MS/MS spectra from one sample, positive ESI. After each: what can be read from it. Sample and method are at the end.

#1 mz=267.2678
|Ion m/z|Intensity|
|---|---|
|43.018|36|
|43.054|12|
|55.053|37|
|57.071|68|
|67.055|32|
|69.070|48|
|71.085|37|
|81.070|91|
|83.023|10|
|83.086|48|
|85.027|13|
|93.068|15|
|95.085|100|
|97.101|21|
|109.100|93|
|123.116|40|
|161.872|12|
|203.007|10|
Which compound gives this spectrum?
Composition C18H35O+; not identified further. Class: Fatty Acyls. (p = 1.00). Retention time: 3396 s.
Annotated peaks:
- 123.116: C9H15+
- 109.100: C8H13+
- 97.101: C7H13+
- 95.085: C7H11+
- 83.086: C6H11+
- 81.070: C6H9+
- 71.085: C5H11+
- 69.070: C5H9+
- 67.055: C5H7+
- 57.071: C4H9+
- 55.053: C4H7+
- 43.054: C3H7+
- 43.018: C2H3O+

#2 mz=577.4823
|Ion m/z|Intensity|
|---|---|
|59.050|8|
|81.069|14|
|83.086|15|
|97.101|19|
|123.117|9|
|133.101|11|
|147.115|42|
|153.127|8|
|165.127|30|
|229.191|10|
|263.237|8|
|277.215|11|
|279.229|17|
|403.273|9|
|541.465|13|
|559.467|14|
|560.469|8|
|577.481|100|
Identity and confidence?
Best ion formula, uncertain: C36H65O5+. Retention time: 3401 s.

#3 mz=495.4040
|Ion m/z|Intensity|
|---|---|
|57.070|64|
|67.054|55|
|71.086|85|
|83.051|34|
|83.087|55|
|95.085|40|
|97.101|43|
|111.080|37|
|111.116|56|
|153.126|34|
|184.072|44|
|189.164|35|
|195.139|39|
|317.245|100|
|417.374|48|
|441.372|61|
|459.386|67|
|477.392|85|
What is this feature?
Neutral losses: H2O to 477.392, 3 H2O to 441.372. Low-mass fragments fit 111.116 C8H15+, 97.101 C7H13+, 95.085 C7H11+, 71.086 C5H11+, 67.054 C5H7+, 57.070 C4H9+. Retention time: 3405 s.

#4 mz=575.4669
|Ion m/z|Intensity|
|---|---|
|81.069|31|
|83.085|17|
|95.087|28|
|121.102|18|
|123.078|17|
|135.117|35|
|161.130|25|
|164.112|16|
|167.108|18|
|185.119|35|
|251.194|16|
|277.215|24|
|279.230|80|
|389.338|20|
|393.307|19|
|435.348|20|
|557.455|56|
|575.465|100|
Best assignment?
Composition C36H63O5+; not identified further. Retention time: 3407 s.

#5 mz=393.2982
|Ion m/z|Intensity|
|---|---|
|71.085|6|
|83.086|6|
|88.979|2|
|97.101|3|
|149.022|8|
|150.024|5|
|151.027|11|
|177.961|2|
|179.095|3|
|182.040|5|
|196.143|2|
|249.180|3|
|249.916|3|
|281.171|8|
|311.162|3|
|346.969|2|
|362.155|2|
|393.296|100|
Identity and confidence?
Composition C22H42NaO4+; not identified further. This ion alone may not settle the call. Retention time: 3421 s.

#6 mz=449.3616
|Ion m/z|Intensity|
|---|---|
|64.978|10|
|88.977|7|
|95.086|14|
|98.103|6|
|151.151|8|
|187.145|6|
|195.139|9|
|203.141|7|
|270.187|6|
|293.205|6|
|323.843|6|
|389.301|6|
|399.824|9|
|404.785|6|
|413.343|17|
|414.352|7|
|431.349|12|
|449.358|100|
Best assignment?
Neutral losses: H2O to 431.349. Low-mass fragments fit 95.086 C7H11+. Retention time: 3425 s.

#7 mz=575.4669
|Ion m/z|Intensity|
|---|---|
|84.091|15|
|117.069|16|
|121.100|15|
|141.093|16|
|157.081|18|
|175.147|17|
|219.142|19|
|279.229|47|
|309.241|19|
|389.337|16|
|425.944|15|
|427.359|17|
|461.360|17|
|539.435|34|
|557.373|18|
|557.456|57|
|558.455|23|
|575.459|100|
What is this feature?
Neutral losses: H2O to 557.456. Low-mass fragments fit 121.100 C9H13+, 117.069 C9H9+. Retention time: 3429 s.

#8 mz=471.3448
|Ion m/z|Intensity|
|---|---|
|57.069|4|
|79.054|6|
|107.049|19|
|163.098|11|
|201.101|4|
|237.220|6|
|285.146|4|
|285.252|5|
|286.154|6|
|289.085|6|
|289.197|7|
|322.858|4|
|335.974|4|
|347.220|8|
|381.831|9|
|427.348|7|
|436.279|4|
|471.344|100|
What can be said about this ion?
Low-mass fragments fit 107.049 C7H7O+, 79.054 C6H7+, 57.069 C4H9+. Retention time: 3432 s.

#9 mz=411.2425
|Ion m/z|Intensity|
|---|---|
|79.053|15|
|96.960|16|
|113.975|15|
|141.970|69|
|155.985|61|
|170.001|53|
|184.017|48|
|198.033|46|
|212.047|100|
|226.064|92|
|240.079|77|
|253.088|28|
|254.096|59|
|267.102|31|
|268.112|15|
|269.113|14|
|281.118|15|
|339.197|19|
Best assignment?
Low-mass fragments fit 79.053 C6H7+. Retention time: 3434 s.

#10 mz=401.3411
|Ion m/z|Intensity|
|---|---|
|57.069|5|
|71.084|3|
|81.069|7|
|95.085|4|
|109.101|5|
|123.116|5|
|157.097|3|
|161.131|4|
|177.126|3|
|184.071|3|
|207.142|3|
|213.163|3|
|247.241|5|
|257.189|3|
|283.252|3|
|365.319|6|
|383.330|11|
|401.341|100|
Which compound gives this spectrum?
Composition C27H45O2+; not identified further. Retention time: 3435 s.

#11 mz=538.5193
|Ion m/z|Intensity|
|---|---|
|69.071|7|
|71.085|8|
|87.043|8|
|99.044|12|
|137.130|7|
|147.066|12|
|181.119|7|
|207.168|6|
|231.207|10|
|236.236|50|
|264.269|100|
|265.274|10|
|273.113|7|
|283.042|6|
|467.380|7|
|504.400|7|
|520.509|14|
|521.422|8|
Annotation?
Likely the lipid Cer 34:1;O2 (C34H67NO3, [M+H]+). (p = 0.89). Retention time: 3436 s.
Annotated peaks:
- 520.509: C34H66NO2+ (loss of H2O)
- 264.269: C18H34N+
- 236.236: C16H30N+
- 99.044: C5H7O2+
- 87.043: C4H7O2+
- 71.085: C5H11+

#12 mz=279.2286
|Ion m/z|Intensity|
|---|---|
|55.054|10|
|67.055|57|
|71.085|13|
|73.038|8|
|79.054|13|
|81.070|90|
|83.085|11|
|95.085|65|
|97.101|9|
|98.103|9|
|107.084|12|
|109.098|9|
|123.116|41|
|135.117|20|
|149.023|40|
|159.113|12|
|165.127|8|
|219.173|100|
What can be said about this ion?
Low-mass fragments fit 97.101 C7H13+, 83.085 C6H11+, 79.054 C6H7+, 71.085 C5H11+, 67.055 C5H7+, 55.054 C4H7+. Retention time: 3441 s.

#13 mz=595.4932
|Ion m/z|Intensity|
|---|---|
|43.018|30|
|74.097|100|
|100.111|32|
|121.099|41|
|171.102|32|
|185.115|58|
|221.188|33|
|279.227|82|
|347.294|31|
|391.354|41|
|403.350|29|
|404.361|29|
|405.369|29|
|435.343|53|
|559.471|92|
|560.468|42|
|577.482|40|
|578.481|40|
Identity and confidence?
Best ion formula, uncertain: C36H67O6+. This scan alone may not settle the call. Some main peaks are unassigned, so the spectrum may be mixed. Retention time: 3447 s.

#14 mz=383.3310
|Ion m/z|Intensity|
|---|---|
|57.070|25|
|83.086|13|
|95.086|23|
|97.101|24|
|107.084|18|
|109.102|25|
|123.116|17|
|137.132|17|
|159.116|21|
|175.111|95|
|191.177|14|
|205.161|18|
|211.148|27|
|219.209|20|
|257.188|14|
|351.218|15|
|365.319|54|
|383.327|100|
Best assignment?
Neutral losses: H2O to 365.319. Ranked ion formulas (unconfirmed): C27H43O+, score 0.95. Assuming C27H43O+: fragment formulas: 365.319 C27H41+, 211.148 C16H19+, 175.111 C12H15O+, 159.116 C12H15+, 137.132 C10H17+, 123.116 C9H15+, 97.101 C7H13+, 95.086 C7H11+, 83.086 C6H11+, 57.070 C4H9+. Retention time: 3452 s.

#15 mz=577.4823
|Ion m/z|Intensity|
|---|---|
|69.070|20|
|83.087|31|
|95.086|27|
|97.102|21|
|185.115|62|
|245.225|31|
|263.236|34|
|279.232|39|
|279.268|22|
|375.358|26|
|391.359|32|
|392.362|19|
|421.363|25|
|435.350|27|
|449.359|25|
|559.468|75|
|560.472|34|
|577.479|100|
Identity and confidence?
Best ion formula, uncertain: C36H65O5+. Retention time: 3462 s.

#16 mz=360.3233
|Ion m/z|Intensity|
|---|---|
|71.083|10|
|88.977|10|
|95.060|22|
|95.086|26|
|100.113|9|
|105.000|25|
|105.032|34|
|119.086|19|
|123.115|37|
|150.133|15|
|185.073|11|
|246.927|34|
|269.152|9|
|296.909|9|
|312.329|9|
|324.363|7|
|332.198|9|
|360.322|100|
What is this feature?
Composition C22H43NNaO+; not identified further. This ion alone may not settle the call. Retention time: 3466 s.

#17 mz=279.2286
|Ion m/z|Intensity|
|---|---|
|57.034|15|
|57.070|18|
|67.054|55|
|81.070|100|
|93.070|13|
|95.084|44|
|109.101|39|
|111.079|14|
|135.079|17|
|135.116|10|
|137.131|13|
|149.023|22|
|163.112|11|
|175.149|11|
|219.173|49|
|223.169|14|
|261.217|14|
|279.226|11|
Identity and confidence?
Neutral losses: H2O to 261.217. Low-mass fragments fit 67.054 C5H7+, 57.070 C4H9+, 57.034 C3H5O+. Retention time: 3468 s.

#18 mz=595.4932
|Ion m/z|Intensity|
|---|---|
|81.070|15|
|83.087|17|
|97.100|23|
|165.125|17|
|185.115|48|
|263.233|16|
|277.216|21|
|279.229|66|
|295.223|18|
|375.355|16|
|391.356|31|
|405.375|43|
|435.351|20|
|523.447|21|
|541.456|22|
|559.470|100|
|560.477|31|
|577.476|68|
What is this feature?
Best ion formula, uncertain: C36H67O6+. This scan alone may not settle the call. Retention time: 3479 s.

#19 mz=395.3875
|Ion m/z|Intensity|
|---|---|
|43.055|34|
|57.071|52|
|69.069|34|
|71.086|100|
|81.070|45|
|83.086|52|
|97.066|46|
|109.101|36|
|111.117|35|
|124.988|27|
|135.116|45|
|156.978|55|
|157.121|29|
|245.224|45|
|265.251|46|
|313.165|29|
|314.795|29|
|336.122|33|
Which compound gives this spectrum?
A weak lead: FA 26:1, C26H50O2, [M+H]+. Retention time: 3485 s.

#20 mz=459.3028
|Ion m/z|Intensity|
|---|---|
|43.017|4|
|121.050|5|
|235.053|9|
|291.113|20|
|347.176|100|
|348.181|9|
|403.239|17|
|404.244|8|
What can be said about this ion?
Ion C28H44O3P+, likely [M+H]+ of C28H43O3P; structure open. Class: Benzene and substituted derivatives. (p = 0.86). Retention time: 3489 s.
Annotated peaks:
- 403.239: C24H36O3P+ (loss of C4H8)
- 347.176: C20H28O3P+
- 291.113: C16H20O3P+
Candidates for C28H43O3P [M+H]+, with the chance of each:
- bis(2,4-ditert-butylphenyl) hydrogen phosphite, CC(C)(C)c1ccc(OP(O)Oc2ccc(C(C)(C)C)cc2C(C)(C)C)c(C(C)(C)C)c1 (0.49)
- bis(3,5-ditert-butylphenyl) hydrogen phosphite, CC(C)(C)c1cc(OP(O)Oc2cc(C(C)(C)C)cc(C(C)(C)C)c2)cc(C(C)(C)C)c1 (0.03)
- bis(3,4-ditert-butylphenyl) hydrogen phosphite, CC(C)(C)c1ccc(OP(O)Oc2ccc(C(C)(C)C)c(C(C)(C)C)c2)cc1C(C)(C)C (0.03)
- not listed (0.45)

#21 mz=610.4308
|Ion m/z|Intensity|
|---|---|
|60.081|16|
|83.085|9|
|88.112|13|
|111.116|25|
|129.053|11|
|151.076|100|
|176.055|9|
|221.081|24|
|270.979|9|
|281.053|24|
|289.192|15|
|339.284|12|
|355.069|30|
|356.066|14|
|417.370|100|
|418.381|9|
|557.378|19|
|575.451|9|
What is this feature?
Low-mass fragments fit 151.076 C9H11O2+, 88.112 C5H14N+, 83.085 C6H11+, 60.081 C3H10N+. Retention time: 3497 s.

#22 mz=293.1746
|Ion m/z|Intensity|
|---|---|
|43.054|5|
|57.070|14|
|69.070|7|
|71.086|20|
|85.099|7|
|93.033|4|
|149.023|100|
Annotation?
[M+H]+ of C17H24O4; a weak lead is 2-nonoxycarbonylbenzoic acid, CCCCCCCCCOC(=O)c1ccccc1C(=O)O or something close to it. Class: Benzene and substituted derivatives. (p = 0.51). Retention time: 3510 s.
Annotated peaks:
- 149.023: C8H5O3+
- 93.033: C6H5O+
- 71.086: C5H11+
- 69.070: C5H9+
- 57.070: C4H9+
- 43.054: C3H7+
Candidates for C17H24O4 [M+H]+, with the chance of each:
- monoisononyl phthalate, CC(C)CCCCCCOC(=O)c1ccccc1C(=O)O (0.18)
- 2-nonoxycarbonylbenzoic acid, CCCCCCCCCOC(=O)c1ccccc1C(=O)O (0.17)
- not listed (0.65)

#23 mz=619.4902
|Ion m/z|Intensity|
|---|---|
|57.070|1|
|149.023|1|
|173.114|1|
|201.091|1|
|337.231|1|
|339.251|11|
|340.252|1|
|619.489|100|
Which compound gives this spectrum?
Best ion formula, uncertain: C36H68NaO6+. (p = 0.61). Retention time: 3518 s.
Annotated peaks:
- 619.489: C36H68NaO6+ (precursor)
- 201.091: C13H13O2+
- 149.023: C8H5O3+
- 57.070: C4H9+

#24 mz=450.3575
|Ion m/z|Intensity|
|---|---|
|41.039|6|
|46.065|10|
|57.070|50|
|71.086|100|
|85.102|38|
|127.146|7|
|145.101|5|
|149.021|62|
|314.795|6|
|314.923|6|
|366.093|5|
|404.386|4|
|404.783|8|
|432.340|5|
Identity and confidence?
Low-mass fragments fit 145.101 C11H13+, 85.102 C6H13+, 71.086 C5H11+, 57.070 C4H9+, 46.065 C2H8N+, 41.039 C3H5+. Retention time: 3524 s.

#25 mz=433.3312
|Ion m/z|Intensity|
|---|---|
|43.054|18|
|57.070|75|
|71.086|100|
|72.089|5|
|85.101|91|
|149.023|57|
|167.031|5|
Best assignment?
Ion C27H45O4+, likely [M+H]+ of C27H44O4; structure open. Class: Benzene and substituted derivatives. (p = 0.91). Retention time: 3531 s.
Annotated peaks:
- 149.023: C8H5O3+
- 85.101: C6H13+
- 71.086: C5H11+
- 57.070: C4H9+
- 43.054: C3H7+
Candidates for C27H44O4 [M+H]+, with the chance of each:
- CC(C)CCCCCCCOC(=O)c1ccccc1C(=O)OCCCCCCC(C)C (0.14)
- 2-O-decyl 1-O-nonyl benzene-1,2-dicarboxylate, CCCCCCCCCCOC(=O)c1ccccc1C(=O)OCCCCCCCCC (0.09)
- not listed (0.77)

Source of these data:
Species: Homo sapiens
Mass spectrometer: 6545 Q-TOF LC/MS
Data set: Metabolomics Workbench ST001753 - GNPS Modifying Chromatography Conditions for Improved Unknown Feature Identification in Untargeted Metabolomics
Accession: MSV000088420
